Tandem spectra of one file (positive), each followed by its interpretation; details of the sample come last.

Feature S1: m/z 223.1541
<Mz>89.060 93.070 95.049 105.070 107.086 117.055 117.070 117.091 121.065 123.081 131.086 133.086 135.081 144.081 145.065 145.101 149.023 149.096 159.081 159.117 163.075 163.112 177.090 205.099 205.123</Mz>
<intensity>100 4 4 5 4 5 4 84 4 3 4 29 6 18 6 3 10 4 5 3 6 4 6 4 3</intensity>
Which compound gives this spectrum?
Tentatively 3,6,9,12-Tetraoxatetradecan-1-ol, CCOCCOCCOCCOCCO (C10H22O5, [M+H]+). Class: Organooxygen compounds. tR 3.5 min.
Possible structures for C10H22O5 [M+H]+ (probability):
- 3,6,9,12-Tetraoxatetradecan-1-ol, CCOCCOCCOCCOCCO (0.57)
- other (0.43)
Peak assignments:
- 89.060: C4H9O2+
- 105.070: C8H9+
- 117.055: C5H9O3+
- 117.091: C6H13O2+
- 133.086: C6H13O3+ loss of C4H10O2
- 135.081: C9H11O+ loss of CH12O4

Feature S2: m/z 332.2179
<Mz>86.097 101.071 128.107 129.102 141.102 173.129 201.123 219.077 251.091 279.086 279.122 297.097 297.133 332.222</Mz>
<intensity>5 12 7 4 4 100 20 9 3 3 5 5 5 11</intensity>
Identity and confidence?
Ion C15H30N3O5+, likely [M+H]+ of C15H29N3O5; structure open. tR 3.6 min.
Possible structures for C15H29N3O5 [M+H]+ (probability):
- Thr-Val-Leu, CC(C)CC(NC(=O)C(NC(=O)C(N)C(C)O)C(C)C)C(=O)O (0.21)
- Thr-Val-Ile, CCC(C)C(NC(=O)C(NC(=O)C(N)C(C)O)C(C)C)C(=O)O (0.09)
- other (0.70)
Peak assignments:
- 86.097: C5H12N+
- 101.071: C4H9N2O+
- 128.107: C7H14NO+
- 129.102: C6H13N2O+
- 173.129: C8H17N2O2+
- 201.123: C9H17N2O3+

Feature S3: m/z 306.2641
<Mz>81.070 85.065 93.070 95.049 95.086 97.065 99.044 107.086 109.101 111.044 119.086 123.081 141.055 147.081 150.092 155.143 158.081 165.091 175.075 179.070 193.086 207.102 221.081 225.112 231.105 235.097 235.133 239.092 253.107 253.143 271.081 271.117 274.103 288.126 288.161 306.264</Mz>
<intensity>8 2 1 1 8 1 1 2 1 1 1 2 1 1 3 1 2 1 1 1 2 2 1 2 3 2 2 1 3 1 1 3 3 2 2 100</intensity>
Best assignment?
Tentative composition C16H36NO4+. The call may need more than this one scan. tR 3.6 min.

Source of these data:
Source given for the study: environmental samples
Mass spectrometer: Q Exactive
Study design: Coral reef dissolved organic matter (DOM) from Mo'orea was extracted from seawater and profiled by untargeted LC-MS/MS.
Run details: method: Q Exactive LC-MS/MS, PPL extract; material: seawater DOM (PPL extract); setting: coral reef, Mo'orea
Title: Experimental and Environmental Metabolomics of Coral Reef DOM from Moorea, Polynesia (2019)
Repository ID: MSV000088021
